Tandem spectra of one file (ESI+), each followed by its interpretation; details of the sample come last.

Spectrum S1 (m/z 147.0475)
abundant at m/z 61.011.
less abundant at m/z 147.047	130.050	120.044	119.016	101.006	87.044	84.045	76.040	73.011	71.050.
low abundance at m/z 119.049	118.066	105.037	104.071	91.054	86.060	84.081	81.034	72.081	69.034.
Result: Tentative composition C6H11O2S+. A better scan would help confirm this. Estimated probability 0.88. Observed at 0.5 min.
Annotated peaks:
61.011: C2H5S+ (loss of C4H6O2)
69.034: C4H5O+ (loss of C2H6OS)
71.050: C4H7O+ (loss of C2H4OS)
73.011: C3H5S+ (loss of C3H6O2)
81.034: C5H5O+ (loss of CH6OS)
87.044: C4H7O2+ (loss of C2H4S)
101.006: C4H5OS+ (loss of C2H6O)
119.016: C4H7O2S+ (loss of C2H4)
147.047: precursor

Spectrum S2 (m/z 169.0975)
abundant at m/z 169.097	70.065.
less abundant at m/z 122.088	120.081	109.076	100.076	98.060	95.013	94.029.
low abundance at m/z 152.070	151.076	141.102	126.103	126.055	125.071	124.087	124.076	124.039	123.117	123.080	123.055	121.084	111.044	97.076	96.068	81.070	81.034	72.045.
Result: Ion C8H13N2O2+, likely [M+H]+ of C8H12N2O2; structure open. Estimated probability 0.89. Observed at 0.6 min.
Structure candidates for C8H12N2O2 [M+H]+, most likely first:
N-(3-aminopropyl)furan-2-carboxamide, NCCCNC(=O)c1ccco1, p=0.44
Cyclo(-Ala-Pro), CC1N=C(O)C2CCCN2C1=O, p=0.15
other, p=0.41
Annotated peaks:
70.065: C4H8N+ (loss of C4H5NO2)
72.045: C3H6NO+ (loss of C5H7NO)
81.034: C5H5O+ (loss of C3H8N2O)
81.070: C6H9+ (loss of C2H4N2O2)
94.029: C5H4NO+ (loss of C3H9NO)
95.013: C5H3O2+ (loss of C3H10N2)
97.076: C5H9N2+ (loss of C3H4O2)
98.060: C5H8NO+ (loss of C3H5NO)
100.076: C5H10NO+ (loss of C3H3NO)
109.076: C6H9N2+ (loss of C2H4O2)
111.044: C6H7O2+ (loss of C2H6N2)
123.055: C6H7N2O+ (loss of C2H6O)
124.039: C6H6NO2+ (loss of C2H7N)
124.076: C7H10NO+ (loss of CH3NO)
125.071: C6H9N2O+ (loss of C2H4O)
126.055: C6H8NO2+ (loss of C2H5N)
141.102: C7H13N2O+ (loss of CO)
152.070: C8H10NO2+ (loss of NH3)
169.097: precursor

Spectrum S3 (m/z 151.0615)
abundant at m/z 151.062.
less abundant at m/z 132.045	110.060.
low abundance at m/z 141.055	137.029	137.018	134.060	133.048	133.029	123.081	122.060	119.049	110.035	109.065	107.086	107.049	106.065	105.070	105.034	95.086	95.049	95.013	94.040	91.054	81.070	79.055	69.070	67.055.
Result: Tentative composition C6H7N4O+. Observed at 0.6 min.

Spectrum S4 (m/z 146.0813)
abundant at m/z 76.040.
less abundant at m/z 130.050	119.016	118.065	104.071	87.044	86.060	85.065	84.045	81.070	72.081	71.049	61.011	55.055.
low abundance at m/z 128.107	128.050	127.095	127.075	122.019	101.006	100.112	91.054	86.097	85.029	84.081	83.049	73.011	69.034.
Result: Ion C6H12NO3+, likely [M+H]+ of C6H11NO3; structure open. Class: Carboxylic acids and derivatives. A better scan would help confirm this. Estimated probability 0.91. Observed at 0.6 min.
Structure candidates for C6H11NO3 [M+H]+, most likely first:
N-butyrylglycine, CCCC(=O)NCC(=O)O, p=0.06
N-Isobutyrylglycine, CC(C)C(=O)NCC(=O)O, p=0.04
other, p=0.90
Annotated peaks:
55.055: C4H7+ (loss of C2H5NO3)
69.034: C4H5O+ (loss of C2H7NO2)
71.049: C4H7O+ (loss of C2H5NO2)
72.081: C4H10N+ (loss of C2H2O3)
76.040: C2H6NO2+ (loss of C4H6O)
84.045: C4H6NO+ (loss of C2H6O2)
85.029: C4H5O2+ (loss of C2H7NO)
85.065: C5H9O+ (loss of CH3NO2)
86.060: C4H8NO+ (loss of C2H4O2)
87.044: C4H7O2+ (loss of C2H5NO)
104.071: C4H10NO2+ (loss of C2H2O)
130.050: C5H8NO3+ (loss of CH4)

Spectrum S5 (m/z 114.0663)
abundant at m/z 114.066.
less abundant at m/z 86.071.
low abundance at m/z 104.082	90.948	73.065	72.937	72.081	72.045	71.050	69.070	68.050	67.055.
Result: Likely Creatinine, CN1CC(=O)NC1=N (C4H7N3O, [M+H]+). Estimated probability 0.71. Observed at 0.6 min.
Structure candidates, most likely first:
Creatinine, CN1CC(=O)NC1=N as [M+H]+, p=0.71
Creatine, CN(CC(=O)O)C(=N)N as [M+H-H2O]+, p=0.07
other, p=0.22
Annotated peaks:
72.045: C3H6NO+ (loss of CH2N2)
86.071: C3H8N3+ (loss of CO)
114.066: precursor

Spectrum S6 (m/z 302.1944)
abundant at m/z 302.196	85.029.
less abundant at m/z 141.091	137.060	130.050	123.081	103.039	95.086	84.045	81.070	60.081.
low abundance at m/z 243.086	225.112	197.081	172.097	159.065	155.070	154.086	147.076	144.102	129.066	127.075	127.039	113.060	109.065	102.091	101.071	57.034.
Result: Tentatively the lipid CAR 8:1;O (C15H27NO5, [M+H]+). Estimated probability 0.59. Observed at 0.6 min.
Annotated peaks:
57.034: C3H5O+
60.081: C3H10N+
81.070: C6H9+
84.045: C4H6NO+
85.029: C4H5O2+
95.086: C7H11+
103.039: C4H7O3+
109.065: C7H9O+
113.060: C6H9O2+
123.081: C8H11O+
127.075: C7H11O2+
130.050: C5H8NO3+
137.060: C8H9O2+
141.091: C8H13O2+
144.102: C7H14NO2+
154.086: C8H12NO2+
172.097: C8H14NO3+
225.112: C12H17O4+ (loss of C3H11NO)
302.196: precursor

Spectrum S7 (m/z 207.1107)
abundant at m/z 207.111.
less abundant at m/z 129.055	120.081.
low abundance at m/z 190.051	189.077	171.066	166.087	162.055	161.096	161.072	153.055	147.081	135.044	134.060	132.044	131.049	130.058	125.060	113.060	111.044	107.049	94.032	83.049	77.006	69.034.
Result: By mass alone: 111.044 C6H7O2+, 83.049 C5H7O+. Formula: undetermined. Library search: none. Observed at 0.6 min.

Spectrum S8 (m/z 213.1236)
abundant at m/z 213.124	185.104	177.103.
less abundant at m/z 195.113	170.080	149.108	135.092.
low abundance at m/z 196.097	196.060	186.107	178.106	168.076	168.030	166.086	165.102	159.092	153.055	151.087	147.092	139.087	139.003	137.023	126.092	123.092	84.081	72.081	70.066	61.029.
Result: Ion C10H17N2O3+, likely [M+H]+ of C10H16N2O3; structure open. Class: Diazines. Estimated probability 0.85. Observed at 0.6 min.
Annotated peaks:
61.029: C2H5O2+
70.066: C4H8N+
72.081: C4H10N+
84.081: C5H10N+
123.092: C7H11N2+ (loss of C3H6O3)
126.092: C7H12NO+ (loss of C3H5NO2)
135.092: C8H11N2+ (loss of C2H6O3)
139.087: C7H11N2O+ (loss of C3H6O2)
147.092: C9H11N2+ (loss of CH6O3)
149.108: C9H13N2+ (loss of CH2O2 + H2O)
151.087: C8H11N2O+ (loss of C2H6O2)
159.092: C10H11N2+ (loss of 3 H2O)
165.102: C9H13N2O+ (loss of CH4O2)
177.103: C10H13N2O+ (loss of 2 H2O)
195.113: C10H15N2O2+ (loss of H2O)
196.097: C10H14NO3+ (loss of NH3)
213.124: precursor

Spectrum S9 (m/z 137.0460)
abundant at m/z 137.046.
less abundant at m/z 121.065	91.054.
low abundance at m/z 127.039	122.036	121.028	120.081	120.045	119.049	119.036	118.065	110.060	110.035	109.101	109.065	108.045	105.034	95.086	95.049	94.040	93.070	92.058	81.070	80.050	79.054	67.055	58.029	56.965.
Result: Ion C5H5N4O+, likely [M+H]+ of C5H4N4O; structure open. Observed at 0.6 min.

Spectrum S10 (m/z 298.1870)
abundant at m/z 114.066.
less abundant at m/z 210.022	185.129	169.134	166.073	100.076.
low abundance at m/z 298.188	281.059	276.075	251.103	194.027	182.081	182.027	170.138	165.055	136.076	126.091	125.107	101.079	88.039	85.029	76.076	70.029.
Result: Formula: undetermined. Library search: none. Observed at 0.6 min.

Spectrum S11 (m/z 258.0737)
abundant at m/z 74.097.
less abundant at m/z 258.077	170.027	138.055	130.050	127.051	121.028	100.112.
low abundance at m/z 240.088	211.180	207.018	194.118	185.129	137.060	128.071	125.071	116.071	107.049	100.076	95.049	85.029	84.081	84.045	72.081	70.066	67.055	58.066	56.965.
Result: Ion formula C12H13NNaO4+; adduct and structure open. This ion alone may not settle the call. Observed at 0.6 min.

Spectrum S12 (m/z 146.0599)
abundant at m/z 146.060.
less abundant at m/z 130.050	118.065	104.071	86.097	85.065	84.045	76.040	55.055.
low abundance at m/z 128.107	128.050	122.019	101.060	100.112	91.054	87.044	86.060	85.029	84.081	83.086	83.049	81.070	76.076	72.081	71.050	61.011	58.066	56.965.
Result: Tentative composition C9H8NO+. Observed at 0.6 min.

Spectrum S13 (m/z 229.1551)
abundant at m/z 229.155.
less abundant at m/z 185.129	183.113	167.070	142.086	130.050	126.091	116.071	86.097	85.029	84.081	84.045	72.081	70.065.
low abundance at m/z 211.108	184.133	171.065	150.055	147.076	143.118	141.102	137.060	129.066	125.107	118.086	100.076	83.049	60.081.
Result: Tentative composition C11H21N2O3+. Estimated probability 0.55. Observed at 0.6 min.
Annotated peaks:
60.081: C3H10N+
70.065: C4H8N+
72.081: C4H10N+
83.049: C5H7O+
84.045: C4H6NO+
84.081: C5H10N+
85.029: C4H5O2+
86.097: C5H12N+
100.076: C5H10NO+
116.071: C5H10NO2+
118.086: C5H12NO2+
125.107: C7H13N2+
126.091: C7H12NO+
129.066: C5H9N2O2+
130.050: C5H8NO3+ (loss of C6H13N)
137.060: C8H9O2+ (loss of C3H12N2O)
141.102: C7H13N2O+ (loss of C4H8O2)
142.086: C7H12NO2+ (loss of C4H9NO)
143.118: C7H15N2O+ (loss of C4H6O2)
147.076: C5H11N2O3+ (loss of C6H10)
183.113: C9H15N2O2+ (loss of C2H6O)
184.133: C10H18NO2+ (loss of CH3NO)
185.129: C9H17N2O2+ (loss of C2H4O)
229.155: precursor

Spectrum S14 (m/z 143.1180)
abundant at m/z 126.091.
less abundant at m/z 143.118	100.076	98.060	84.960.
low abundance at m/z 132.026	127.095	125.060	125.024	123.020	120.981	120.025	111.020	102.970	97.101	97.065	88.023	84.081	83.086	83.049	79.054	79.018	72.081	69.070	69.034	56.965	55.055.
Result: Ion C7H15N2O+, likely [M+H]+ of C7H14N2O; structure open. Estimated probability 0.70. Observed at 0.7 min.
Annotated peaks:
69.070: C5H9+ (loss of C2H6N2O)
72.081: C4H10N+ (loss of C3H5NO)
97.065: C6H9O+ (loss of CH6N2)
98.060: C5H8NO+ (loss of C2H7N)
100.076: C5H10NO+ (loss of C2H5N)
126.091: C7H12NO+ (loss of NH3)
143.118: precursor

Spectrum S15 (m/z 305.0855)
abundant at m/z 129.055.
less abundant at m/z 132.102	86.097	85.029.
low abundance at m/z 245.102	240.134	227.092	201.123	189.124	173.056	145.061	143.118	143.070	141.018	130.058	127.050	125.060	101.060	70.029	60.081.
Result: Neutral losses: C6H8O6 to 129.055. By mass alone: 145.061 C5H9N2O3+, 127.050 C5H7N2O2+, 86.097 C5H12N+, 85.029 C4H5O2+. Formula: undetermined. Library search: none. Observed at 0.7 min.

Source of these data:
Organism: Homo sapiens
Instrument: Q Exactive
Extract: methanol
Method: C18 positive ESI, Q Exactive
Clinical group: healthy
Material: urine
Data set: Amerindians UrbanizationGradient
MassIVE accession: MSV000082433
